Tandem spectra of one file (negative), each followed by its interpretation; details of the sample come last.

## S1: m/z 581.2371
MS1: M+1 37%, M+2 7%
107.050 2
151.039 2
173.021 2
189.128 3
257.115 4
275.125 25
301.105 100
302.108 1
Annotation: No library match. Candidate ion formulas, none certain: C25H42O13P- (score 0.65, explains 100%). Top candidate: [M-H]- of C25H43O13P. If C25H42O13P-: fragment formulas: 301.105 C10H22O8P-, 275.125 C9H24O7P-. It comes off at 8.6 min. CE 35.

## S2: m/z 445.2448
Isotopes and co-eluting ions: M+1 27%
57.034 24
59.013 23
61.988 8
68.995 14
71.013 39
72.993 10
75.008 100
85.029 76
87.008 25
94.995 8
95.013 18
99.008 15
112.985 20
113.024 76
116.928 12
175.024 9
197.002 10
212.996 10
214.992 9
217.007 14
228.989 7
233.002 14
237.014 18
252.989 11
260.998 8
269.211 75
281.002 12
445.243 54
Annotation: Ion formula probably C22H37O9-. It comes off at 8.7 min. CE 35.
Annotated peaks: 445.243: precursor; 269.211: C16H29O3-; 175.024: C6H7O6-; 113.024: C5H5O3-; 99.008: C4H3O3-; 95.013: C5H3O2-; 87.008: C3H3O3-; 85.029: C4H5O2-; 75.008: C2H3O3-; 72.993: C2HO3-; 71.013: C3H3O2-; 59.013: C2H3O2-; 57.034: C3H5O-

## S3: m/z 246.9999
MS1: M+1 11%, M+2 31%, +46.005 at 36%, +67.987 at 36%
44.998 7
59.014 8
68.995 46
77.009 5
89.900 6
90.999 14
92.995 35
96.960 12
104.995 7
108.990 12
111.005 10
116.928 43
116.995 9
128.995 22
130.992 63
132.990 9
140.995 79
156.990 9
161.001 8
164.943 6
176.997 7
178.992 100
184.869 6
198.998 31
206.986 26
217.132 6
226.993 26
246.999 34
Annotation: C8H2F7O-; most likely C8H3F7O as [M-H]-. No structure assigned. It comes off at 9.0 min. CE 35.
Annotated peaks: 246.999: precursor; 226.993: C8HF6O-; 176.997: C7HF4O-; 132.990: C5F3O-; 116.995: C5F3-; 108.990: C3F3O-; 104.995: C4F3-; 92.995: C3F3-; 68.995: CF3-
Chance of each structure for C8H3F7O [M-H]-: 4-fluoro-3,5-bis(trifluoromethyl)phenol, Oc1cc(C(F)(F)F)c(F)c(C(F)(F)F)c1 0.10; 2-fluoro-3,5-bis(trifluoromethyl)phenol, Oc1cc(C(F)(F)F)cc(C(F)(F)F)c1F 0.08; 3-fluoro-4,5-bis(trifluoromethyl)phenol, Oc1cc(F)c(C(F)(F)F)c(C(F)(F)F)c1 0.07; 2-fluoro-3,4-bis(trifluoromethyl)phenol, Oc1ccc(C(F)(F)F)c(C(F)(F)F)c1F 0.04; 3-fluoro-2,5-bis(trifluoromethyl)phenol, Oc1cc(C(F)(F)F)cc(F)c1C(F)(F)F 0.04; something else 0.67

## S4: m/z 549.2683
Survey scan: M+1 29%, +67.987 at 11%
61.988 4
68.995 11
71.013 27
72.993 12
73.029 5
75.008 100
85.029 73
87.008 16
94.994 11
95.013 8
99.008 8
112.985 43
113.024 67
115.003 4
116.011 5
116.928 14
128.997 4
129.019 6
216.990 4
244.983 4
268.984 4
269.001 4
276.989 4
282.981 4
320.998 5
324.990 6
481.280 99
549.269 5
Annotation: C27H42NaO10-; most likely C26H42O8 as [M-H+HCOONa]-. No structure assigned. Another ion of the same compound would help confirm this. It comes off at 9.1 min. CE 35.
Annotated peaks: 549.269: precursor; 129.019: C5H5O4-; 115.003: C4H3O4-; 113.024: C5H5O3-; 112.985: C2H2NaO4-; 99.008: C4H3O3-; 95.013: C5H3O2-; 87.008: C3H3O3-; 85.029: C4H5O2-; 75.008: C2H3O3-; 73.029: C3H5O2-; 72.993: C2HO3-; 71.013: C3H3O2-; 68.995: CH2NaO2-

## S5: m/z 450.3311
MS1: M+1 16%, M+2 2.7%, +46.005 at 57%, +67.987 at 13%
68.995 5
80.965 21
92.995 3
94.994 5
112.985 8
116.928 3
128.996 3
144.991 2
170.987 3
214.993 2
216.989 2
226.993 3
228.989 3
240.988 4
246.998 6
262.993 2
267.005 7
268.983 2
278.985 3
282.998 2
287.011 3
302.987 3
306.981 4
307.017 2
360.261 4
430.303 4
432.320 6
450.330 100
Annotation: The ion is C27H45O5-. What was isolated is the M+1 isotope of that ion. It comes off at 9.1 min. CE 35.

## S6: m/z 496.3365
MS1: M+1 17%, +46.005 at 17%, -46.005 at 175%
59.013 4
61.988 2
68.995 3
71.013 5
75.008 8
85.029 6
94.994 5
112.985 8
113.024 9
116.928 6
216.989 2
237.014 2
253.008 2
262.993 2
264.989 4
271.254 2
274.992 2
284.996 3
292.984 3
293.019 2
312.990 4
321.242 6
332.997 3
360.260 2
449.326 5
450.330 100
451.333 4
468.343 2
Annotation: Ion formula probably C28H47O7-. What was isolated is the M+1 isotope of that ion. It comes off at 9.1 min. CE 35.

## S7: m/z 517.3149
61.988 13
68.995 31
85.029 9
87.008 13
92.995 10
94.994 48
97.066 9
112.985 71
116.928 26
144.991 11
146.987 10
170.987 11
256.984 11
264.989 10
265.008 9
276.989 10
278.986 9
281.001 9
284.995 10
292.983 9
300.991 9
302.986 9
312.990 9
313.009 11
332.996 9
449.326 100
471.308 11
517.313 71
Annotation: Ion formula probably C28H46NaO7-. Another ion of the same compound would help confirm this. The spectrum may be mixed. It comes off at 9.2 min. CE 35.
Annotated peaks: 517.313: precursor; 471.308: C27H44NaO5-; 449.326: C27H45O5-; 112.985: C2H2NaO4-; 97.066: C6H9O-; 92.995: C3H2NaO2-; 87.008: C3H3O3-; 85.029: C4H5O2-; 68.995: CH2NaO2-

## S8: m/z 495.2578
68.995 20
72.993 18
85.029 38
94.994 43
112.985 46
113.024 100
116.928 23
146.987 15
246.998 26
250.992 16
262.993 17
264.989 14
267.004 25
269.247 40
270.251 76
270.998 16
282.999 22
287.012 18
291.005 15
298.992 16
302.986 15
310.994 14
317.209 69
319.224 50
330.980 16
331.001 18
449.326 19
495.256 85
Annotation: The ion is C24H40NaO9-. Another ion of the same compound would help confirm this. The spectrum may be mixed. It comes off at 9.2 min. CE 35.

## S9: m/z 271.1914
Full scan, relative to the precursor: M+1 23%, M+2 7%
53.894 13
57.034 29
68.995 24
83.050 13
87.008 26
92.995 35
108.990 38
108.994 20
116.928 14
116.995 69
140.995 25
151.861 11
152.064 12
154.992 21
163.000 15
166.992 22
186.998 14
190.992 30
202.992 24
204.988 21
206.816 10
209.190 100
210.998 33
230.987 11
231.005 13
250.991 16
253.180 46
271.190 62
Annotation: C15H27O4-; most likely C15H28O4 as [M-H]-. No structure assigned. Much of the strong signal is not assigned to this ion. It comes off at 9.3 min. CE 35.

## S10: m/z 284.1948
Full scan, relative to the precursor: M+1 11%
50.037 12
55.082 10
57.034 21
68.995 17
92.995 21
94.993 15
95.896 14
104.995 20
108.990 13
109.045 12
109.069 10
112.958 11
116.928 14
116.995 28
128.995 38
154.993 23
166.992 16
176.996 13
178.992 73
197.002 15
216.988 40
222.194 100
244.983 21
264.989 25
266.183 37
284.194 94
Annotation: The ion is C16H27O4-. What was isolated is the M+1 isotope of that ion. It comes off at 9.3 min. CE 35.

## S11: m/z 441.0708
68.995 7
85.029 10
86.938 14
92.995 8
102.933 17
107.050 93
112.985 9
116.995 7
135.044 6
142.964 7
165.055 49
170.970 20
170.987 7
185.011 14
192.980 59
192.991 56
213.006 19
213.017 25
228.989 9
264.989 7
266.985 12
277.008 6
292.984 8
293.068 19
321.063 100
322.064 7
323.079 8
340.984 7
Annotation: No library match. No formula scored well. The spectrum may be mixed. It comes off at 9.4 min. CE 35.

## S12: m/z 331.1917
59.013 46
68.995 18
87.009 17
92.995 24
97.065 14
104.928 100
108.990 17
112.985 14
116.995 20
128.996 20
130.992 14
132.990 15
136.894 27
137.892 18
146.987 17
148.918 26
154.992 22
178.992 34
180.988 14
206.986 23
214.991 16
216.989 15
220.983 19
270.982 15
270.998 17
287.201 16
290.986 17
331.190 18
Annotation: Ion formula probably C20H27O4-. Much of the strong signal is not assigned to this ion. The spectrum may be mixed. It comes off at 9.4 min. CE 35.

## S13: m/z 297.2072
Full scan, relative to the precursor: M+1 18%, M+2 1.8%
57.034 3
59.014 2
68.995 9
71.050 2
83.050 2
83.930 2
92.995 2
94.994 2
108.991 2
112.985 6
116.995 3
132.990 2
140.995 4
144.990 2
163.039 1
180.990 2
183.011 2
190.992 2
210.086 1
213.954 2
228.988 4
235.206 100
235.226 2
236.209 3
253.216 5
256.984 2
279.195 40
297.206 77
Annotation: Likely the lipid FA 17:2;O2 (C17H30O4, [M-H]-). It comes off at 9.6 min. CE 35.
Annotated peaks: 297.206: precursor; 279.195: C17H27O3-; 253.216: C16H29O2-; 235.206: C16H27O-

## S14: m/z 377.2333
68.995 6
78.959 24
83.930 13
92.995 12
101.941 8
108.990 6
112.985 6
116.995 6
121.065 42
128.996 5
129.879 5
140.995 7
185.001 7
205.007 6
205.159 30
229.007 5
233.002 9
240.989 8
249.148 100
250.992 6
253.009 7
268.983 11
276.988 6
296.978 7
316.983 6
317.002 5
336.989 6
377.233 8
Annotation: C22H33O5-; most likely C22H34O5 as [M-H]-. No structure assigned. The spectrum may be mixed. It comes off at 9.7 min. CE 35.
Annotated peaks: 377.233: precursor; 249.148: C15H21O3-; 205.159: C14H21O-; 121.065: C8H9O-

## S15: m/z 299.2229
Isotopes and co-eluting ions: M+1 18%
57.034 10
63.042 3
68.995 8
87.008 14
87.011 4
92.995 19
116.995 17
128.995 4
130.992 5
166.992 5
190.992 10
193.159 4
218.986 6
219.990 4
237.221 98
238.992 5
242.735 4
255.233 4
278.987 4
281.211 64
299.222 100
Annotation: C17H31O4-; most likely C17H32O4 as [M-H]-. No structure assigned. It comes off at 9.7 min. CE 35.
Annotated peaks: 299.222: precursor; 281.211: C17H29O3-; 237.221: C16H29O-; 193.159: C13H21O-; 87.008: C3H3O3-; 57.034: C3H5O-

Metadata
Species: Homo sapiens
Acquired on: Thermo Orbitrap Fusion Lumos Tribrid
Material: bone marrow serum
Time: day 28 after CAR T infusion
Treatment: CD19 CAR T cell therapy
Method: reversed-phase negative
Clinical group: leukemia, long-term responder to CD19 CAR T therapy
Sample: sample source: Bone marrow serum
Title: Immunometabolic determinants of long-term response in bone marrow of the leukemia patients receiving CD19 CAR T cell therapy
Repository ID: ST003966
